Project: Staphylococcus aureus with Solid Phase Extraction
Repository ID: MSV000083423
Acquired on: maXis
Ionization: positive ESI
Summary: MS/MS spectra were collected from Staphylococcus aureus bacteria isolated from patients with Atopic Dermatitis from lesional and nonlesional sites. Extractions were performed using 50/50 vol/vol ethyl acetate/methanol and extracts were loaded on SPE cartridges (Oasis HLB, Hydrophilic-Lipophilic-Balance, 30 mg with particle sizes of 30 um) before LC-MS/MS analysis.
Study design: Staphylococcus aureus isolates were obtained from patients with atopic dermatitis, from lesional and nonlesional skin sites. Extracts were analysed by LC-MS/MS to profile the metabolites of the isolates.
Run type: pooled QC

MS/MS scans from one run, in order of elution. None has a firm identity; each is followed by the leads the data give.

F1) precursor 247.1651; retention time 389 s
- High [over 30%]: 124.086 [C6H10N3+]
- Mid [5 to 30%]: 247.168 [precursor] / 165.098 / 123.861 / 107.057
- Low [up to 5%]: 207.930
Assignment: Best ion formula, uncertain: C12H19N6+. A better scan would help confirm this.

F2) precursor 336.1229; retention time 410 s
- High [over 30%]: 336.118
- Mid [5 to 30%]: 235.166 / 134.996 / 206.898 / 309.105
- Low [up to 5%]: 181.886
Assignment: Best ion formula, uncertain: C20H18NO4+.

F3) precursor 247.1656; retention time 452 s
- High [over 30%]: 124.087 [C6H10N3+] / 247.166 [precursor]
- Mid [5 to 30%]: 107.965 / 190.114 / 143.980
- Low [up to 5%]: 189.105
Assignment: Ion formula C12H19N6+; adduct and structure open. A better scan would help confirm this.

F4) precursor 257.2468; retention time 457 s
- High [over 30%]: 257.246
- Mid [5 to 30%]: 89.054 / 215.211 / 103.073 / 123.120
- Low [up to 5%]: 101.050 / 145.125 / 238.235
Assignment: Ion formula C16H33O2+; adduct and structure open. A better scan would help confirm this.

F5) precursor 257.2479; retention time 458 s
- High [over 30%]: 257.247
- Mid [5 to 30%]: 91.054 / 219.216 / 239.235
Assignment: Ion formula C16H33O2+; adduct and structure open. A better scan would help confirm this.

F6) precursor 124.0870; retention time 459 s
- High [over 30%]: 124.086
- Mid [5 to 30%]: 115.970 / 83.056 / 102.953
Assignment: Ion formula C6H10N3+; adduct and structure open. A better scan would help confirm this.

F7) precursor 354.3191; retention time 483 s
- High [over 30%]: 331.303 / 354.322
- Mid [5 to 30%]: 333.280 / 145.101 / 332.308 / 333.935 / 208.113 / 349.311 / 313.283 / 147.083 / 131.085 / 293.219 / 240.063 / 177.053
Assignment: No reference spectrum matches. Formula: undetermined. Fragments with one fitting formula: 131.085 C10H11+.

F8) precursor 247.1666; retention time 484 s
- High [over 30%]: 124.086 [C6H10N3+] / 247.166 [precursor]
- Mid [5 to 30%]: 125.094
- Low [up to 5%]: 122.155
Assignment: Best ion formula, uncertain: C12H19N6+. A better scan would help confirm this.

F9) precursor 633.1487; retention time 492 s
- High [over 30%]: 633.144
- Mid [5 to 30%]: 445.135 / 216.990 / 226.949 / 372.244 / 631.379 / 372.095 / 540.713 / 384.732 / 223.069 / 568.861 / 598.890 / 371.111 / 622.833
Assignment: Best ion formula, uncertain: C27H30NaO16+. A better scan would help confirm this.

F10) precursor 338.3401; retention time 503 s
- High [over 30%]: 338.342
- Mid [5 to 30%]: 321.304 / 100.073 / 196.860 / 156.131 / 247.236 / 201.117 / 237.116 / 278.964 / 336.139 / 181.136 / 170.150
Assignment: Ion formula C22H44NO+; adduct and structure open. A better scan would help confirm this. Much of the strong signal is not assigned to this ion.

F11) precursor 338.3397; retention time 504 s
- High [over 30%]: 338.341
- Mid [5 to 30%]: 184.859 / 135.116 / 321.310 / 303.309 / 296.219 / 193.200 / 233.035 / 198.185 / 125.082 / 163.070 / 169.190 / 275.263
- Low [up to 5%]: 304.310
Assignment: Ion formula C22H44NO+; adduct and structure open. A better scan would help confirm this.

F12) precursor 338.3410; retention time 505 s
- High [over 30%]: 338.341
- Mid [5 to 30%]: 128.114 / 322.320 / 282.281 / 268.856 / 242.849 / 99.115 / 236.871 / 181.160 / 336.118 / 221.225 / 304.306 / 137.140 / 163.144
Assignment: Ion formula C22H44NO+; adduct and structure open. A better scan would help confirm this.

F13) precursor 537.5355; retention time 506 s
- High [over 30%]: 537.531 [precursor] / 282.280 [C18H36NO+] / 281.298
- Mid [5 to 30%]: 299.307 [C18H39N2O+] / 284.293 [C18H38NO+] / 283.284 / 371.160 / 181.083 / 282.226 / 397.136 / 184.889 / 372.091 / 533.943 / 535.240
Assignment: Tentatively N-[2-(hexadecanoylamino)ethyl]hexadecanamide, CCCCCCCCCCCCCCCC(=O)NCCNC(=O)CCCCCCCCCCCCCCC or a related isomer (C34H68N2O2, [M+H]+). Class: Fatty Acyls.
Chance of each structure for C34H68N2O2 [M+H]+: N-[2-(hexadecanoylamino)ethyl]hexadecanamide, CCCCCCCCCCCCCCCC(=O)NCCNC(=O)CCCCCCCCCCCCCCC (0.64); none of these (0.36)

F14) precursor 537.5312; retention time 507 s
- High [over 30%]: 282.277 [C18H36NO+] / 537.538 [precursor] / 283.285
- Mid [5 to 30%]: 281.298 / 299.299 / 418.951
- Low [up to 5%]: 281.269 / 310.299 / 503.118 / 311.317 / 109.100 / 535.366 / 489.803 / 520.522
Assignment: Tentatively N-[2-(hexadecanoylamino)ethyl]hexadecanamide, CCCCCCCCCCCCCCCC(=O)NCCNC(=O)CCCCCCCCCCCCCCC or a related isomer (C34H68N2O2, [M+H]+). A better scan would help confirm this.
Chance of each structure for C34H68N2O2 [M+H]+: N-[2-(hexadecanoylamino)ethyl]hexadecanamide, CCCCCCCCCCCCCCCC(=O)NCCNC(=O)CCCCCCCCCCCCCCC (0.63); none of these (0.37)

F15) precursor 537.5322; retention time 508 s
- High [over 30%]: 537.536 [precursor] / 282.278 [C18H36NO+] / 299.302 [C18H39N2O+]
- Mid [5 to 30%]: 283.286 / 281.293 [C18H37N2+] / 162.919 / 185.894 / 285.293 / 369.779 / 455.296 / 282.208
- Low [up to 5%]: 520.525 / 535.367 / 259.051
Assignment: Tentatively N-[2-(hexadecanoylamino)ethyl]hexadecanamide, CCCCCCCCCCCCCCCC(=O)NCCNC(=O)CCCCCCCCCCCCCCC or a related isomer (C34H68N2O2, [M+H]+). Class: Fatty Acyls.
Chance of each structure for C34H68N2O2 [M+H]+: N-[2-(hexadecanoylamino)ethyl]hexadecanamide, CCCCCCCCCCCCCCCC(=O)NCCNC(=O)CCCCCCCCCCCCCCC (0.64); none of these (0.36)
